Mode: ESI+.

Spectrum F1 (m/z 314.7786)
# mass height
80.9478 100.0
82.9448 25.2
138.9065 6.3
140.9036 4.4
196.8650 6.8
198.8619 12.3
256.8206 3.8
Likely inorganic or metal-containing ion. Estimated probability 0.80. Retention time: 88 s.

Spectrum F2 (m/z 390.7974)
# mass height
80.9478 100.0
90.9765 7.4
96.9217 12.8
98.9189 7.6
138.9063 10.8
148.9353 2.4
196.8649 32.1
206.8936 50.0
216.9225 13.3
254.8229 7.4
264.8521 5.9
Likely inorganic or metal-containing ion. Estimated probability 0.80. Retention time: 88 s.

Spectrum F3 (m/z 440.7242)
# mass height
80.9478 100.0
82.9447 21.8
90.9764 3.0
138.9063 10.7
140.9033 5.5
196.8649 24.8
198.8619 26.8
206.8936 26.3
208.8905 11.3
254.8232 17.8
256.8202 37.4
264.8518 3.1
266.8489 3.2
Likely inorganic or metal-containing ion. Estimated probability 0.80. Retention time: 89 s.

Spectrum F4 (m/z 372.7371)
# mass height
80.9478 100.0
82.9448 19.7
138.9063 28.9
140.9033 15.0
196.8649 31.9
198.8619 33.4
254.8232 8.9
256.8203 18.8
Likely inorganic or metal-containing ion. Estimated probability 0.80. Retention time: 89 s.

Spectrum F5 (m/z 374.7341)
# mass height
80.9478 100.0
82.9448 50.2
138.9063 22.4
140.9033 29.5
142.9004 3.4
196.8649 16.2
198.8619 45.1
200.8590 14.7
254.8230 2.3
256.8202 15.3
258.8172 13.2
Likely inorganic or metal-containing ion. Estimated probability 0.80. Retention time: 89 s.

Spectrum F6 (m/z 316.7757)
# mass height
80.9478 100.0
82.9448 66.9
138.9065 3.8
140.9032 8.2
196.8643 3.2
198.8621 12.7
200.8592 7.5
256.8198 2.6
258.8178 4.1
Likely inorganic or metal-containing ion. Estimated probability 0.80. Retention time: 89 s.

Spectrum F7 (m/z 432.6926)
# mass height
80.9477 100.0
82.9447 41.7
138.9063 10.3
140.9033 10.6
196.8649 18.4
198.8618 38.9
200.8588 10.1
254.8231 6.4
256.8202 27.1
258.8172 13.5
Likely inorganic or metal-containing ion. Estimated probability 0.80. Retention time: 89 s.

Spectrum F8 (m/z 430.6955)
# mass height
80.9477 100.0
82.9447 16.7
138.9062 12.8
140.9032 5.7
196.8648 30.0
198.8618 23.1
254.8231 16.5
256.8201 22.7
Likely inorganic or metal-containing ion. Estimated probability 0.80. Retention time: 89 s.

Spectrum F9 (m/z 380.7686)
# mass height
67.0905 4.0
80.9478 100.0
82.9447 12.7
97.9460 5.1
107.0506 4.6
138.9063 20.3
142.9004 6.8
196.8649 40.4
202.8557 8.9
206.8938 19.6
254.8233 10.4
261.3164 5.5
Likely inorganic or metal-containing ion. Estimated probability 0.80. Retention time: 90 s.

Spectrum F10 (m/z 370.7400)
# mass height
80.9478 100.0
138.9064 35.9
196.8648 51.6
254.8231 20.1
Likely inorganic or metal-containing ion. Estimated probability 0.80. Retention time: 90 s.

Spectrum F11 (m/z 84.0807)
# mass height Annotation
51.0985 14.9
56.0498 100.0 C3H6N+
60.1421 16.3
62.5822 15.5
66.4284 16.7
84.0807 76.2 C5H10N+ precursor
Likely formula C5H9N ([M+H]+, ion C5H10N+). This scan alone may not settle the call. Estimated probability 0.83. Retention time: 90 s.
Ranked candidates for C5H9N [M+H]+: 2-Methylbutyronitrile, CCC(C)C#N 0.14 | other 0.86

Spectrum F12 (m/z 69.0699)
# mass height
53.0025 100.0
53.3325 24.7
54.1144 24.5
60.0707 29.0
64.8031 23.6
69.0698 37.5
Composition C5H9+; not identified further. Another ion of the same compound would help confirm this. Retention time: 91 s.

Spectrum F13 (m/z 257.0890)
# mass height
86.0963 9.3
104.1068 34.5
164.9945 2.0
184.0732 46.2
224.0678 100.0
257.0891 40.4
Composition C7H18N2O6P+; not identified further. Another ion of the same compound would help confirm this. Retention time: 91 s.

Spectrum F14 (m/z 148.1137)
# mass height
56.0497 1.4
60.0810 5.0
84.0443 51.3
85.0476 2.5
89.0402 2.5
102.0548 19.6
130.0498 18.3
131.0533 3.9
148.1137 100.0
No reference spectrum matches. No formula scored well. Small ions: 60.0810 C3H10N+. Retention time: 95 s.

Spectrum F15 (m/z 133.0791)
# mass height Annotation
53.0059 2.3
55.0180 3.0
57.0335 4.2
69.0335 2.9
69.0530 5.0
70.0651 6.0 C4H8N+
72.9370 2.9
73.0467 25.0
75.0260 2.7
76.9180 3.1
77.9338 2.8
85.0283 2.5
87.0578 2.4
87.0630 13.6
88.0214 8.0 C3H6NS+
90.0734 3.1
91.0573 100.0 C4H11S+
92.0526 14.8 C3H10NS+
97.0282 3.7
105.0700 8.1
116.0699 4.8
117.0476 5.8 C4H9N2S+
133.0787 41.1 C5H13N2S+ precursor
Likely formula C5H12N2S ([M+H]+, ion C5H13N2S+). Estimated probability 0.76. Retention time: 97 s.

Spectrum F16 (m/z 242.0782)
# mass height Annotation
60.0810 2.0
86.0963 10.5 C5H12N+
104.1068 17.7 C5H14NO+
124.9996 2.4 C2H6O4P+
159.9981 1.8
164.9944 2.5 C4H6O5P+
183.0053 3.5 C4H8O6P+
184.0732 52.2 C5H15NO4P+
242.0783 100.0 C7H17NO6P+ precursor
Best ion formula, uncertain: C7H17NO6P+. Estimated probability 0.75. Retention time: 97 s.
Ranked candidates for C7H17NO6P [M+H]+: C[N+](C)(C)CCOP(=O)(O)OCC(=O)O 0.38 | other 0.62

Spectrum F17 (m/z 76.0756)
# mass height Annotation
58.0654 100.0 C3H8N+
59.0731 99.8
76.0756 51.8 C3H10NO+ precursor
[M+H]+ of C3H9NO, probably Trimethylamine N-oxide, C[N+](C)(C)[O-]. Class: Organonitrogen compounds. Estimated probability 0.90. Retention time: 98 s.
Ranked candidates for C3H9NO [M+H]+: Trimethylamine N-oxide, C[N+](C)(C)[O-] 0.90 | other 0.10

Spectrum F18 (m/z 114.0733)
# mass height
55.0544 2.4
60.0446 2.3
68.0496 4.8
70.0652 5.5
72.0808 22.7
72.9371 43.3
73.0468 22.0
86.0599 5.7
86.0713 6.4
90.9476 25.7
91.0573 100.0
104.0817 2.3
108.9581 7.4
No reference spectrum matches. No formula scored well. Retention time: 99 s.

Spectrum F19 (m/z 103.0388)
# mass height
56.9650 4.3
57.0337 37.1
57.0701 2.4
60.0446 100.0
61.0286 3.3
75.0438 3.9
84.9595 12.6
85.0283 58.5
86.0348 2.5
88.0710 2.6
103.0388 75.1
Composition C4H7O3+; not identified further. May be an in-source fragment. Retention time: 100 s.

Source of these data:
Source: Homo sapiens
Preparation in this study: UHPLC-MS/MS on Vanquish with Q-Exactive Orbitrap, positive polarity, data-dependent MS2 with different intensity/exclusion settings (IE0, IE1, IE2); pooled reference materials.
This injection: method: LC-MS/MS positive, data-dependent MS2 setting IE0; material: plasma
Project: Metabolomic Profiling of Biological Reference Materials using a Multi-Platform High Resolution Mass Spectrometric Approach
